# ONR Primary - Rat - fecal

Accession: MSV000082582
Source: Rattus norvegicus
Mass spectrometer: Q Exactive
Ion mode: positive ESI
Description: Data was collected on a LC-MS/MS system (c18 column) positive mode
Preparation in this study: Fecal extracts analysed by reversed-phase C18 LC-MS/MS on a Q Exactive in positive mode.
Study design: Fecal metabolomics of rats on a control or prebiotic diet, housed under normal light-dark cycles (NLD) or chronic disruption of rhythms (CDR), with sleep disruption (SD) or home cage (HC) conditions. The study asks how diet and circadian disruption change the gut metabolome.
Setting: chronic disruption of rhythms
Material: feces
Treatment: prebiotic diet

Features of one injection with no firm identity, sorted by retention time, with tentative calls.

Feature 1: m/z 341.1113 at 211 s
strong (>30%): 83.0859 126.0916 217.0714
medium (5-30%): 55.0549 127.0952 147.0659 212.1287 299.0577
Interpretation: Ion formula probably C16H18N2NaO5+. Another ion of the same compound would help confirm this. Estimated probability 0.85.

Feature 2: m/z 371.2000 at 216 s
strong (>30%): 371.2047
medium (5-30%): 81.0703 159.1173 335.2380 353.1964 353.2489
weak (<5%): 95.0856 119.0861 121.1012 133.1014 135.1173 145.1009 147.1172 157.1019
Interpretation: By mass alone: 159.1173 C12H15+, 147.1172 C11H15+, 81.0703 C6H9+.

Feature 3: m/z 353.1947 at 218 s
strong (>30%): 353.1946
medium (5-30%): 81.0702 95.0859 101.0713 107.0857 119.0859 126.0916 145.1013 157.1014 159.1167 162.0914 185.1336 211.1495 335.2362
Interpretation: Ion formula probably C19H29O6+. A better scan would help confirm this. Estimated probability 0.76.

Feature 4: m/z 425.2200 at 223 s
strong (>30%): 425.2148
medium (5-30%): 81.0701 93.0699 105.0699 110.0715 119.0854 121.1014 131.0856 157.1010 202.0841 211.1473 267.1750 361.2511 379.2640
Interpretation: By mass alone: 119.0854 C9H11+, 110.0715 C5H8N3+, 105.0699 C8H9+. Possible markers: 110.0715 (histidine immonium).

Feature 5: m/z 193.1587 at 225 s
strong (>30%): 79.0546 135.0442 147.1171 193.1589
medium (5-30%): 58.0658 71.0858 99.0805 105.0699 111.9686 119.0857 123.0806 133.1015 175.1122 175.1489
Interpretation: The ion is C13H21O+. Estimated probability 0.99.

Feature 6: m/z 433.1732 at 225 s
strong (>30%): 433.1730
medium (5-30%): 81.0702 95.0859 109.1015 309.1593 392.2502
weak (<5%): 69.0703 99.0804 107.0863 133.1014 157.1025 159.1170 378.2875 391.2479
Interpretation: Tentatively COc1cc(C=CC(=O)NCCCCNC(=O)C=Cc2ccc(O)cc2)ccc1O (C23H26N2O5, [M+Na]+). Class: Cinnamic acids and derivatives. Another ion of the same compound would help confirm this. Estimated probability 0.63.

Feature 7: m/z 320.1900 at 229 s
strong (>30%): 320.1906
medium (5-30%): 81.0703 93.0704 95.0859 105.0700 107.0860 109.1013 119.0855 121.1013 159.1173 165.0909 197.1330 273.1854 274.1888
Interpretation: By mass alone: 95.0859 C7H11+, 93.0704 C7H9+, 81.0703 C6H9+.

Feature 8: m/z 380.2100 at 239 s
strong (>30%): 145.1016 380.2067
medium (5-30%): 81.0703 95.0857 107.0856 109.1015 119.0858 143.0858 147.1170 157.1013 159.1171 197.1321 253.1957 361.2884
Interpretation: Formula candidates: C20H31ClN3O2+ (87% of fragment height). By mass alone: 145.1016 C11H13+, 109.1015 C8H13+, 81.0703 C6H9+.

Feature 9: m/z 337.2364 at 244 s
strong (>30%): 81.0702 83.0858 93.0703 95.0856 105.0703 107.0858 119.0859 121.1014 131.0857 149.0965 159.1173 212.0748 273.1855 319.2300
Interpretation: The ion is C20H33O4+. Estimated probability 1.00.

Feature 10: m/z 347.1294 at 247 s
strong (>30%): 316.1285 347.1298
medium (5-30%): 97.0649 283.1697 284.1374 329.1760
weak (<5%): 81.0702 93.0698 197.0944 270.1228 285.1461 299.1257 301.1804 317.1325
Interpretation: By mass alone: 97.0649 C6H9O+, 81.0702 C6H9+.

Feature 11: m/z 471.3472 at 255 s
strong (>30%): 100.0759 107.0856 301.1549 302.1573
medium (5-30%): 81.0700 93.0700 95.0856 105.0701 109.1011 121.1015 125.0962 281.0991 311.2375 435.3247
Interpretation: The ion is C30H47O4+.

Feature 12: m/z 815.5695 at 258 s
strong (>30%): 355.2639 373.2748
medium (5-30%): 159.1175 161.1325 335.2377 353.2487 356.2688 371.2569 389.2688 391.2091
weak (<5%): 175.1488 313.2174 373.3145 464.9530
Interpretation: By mass alone: 161.1325 C12H17+, 159.1175 C12H15+.

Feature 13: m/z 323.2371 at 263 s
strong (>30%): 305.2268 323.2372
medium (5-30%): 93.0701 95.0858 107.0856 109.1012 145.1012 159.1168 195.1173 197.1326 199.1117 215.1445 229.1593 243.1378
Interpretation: Losses from the precursor: H2O to 305.2268. By mass alone: 107.0856 C8H11+, 95.0858 C7H11+, 93.0701 C7H9+.

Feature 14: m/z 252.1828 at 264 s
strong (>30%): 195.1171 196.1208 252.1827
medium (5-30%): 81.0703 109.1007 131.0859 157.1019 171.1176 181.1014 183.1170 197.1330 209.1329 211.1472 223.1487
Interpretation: The ion is C19H23+. The selected precursor is its M+1 isotope peak. Estimated probability 0.93.

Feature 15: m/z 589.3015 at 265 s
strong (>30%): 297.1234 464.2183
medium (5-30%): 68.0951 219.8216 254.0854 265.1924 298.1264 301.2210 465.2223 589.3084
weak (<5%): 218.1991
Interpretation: Likely formula C33H40N4O6 ([M+H]+, ion C33H41N4O6+). Class: Tetrapyrroles and derivatives. Estimated probability 0.78.
Ranked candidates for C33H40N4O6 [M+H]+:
  C=CC1=C(C)C(C=c2[nH]c(=Cc3[nH]c(CC4NC(=O)C(C)C4CC)c(C)c3CCC(=O)O)c(CCC(=O)O)c2C)=NC1=O (0.44)
  not listed (0.56)
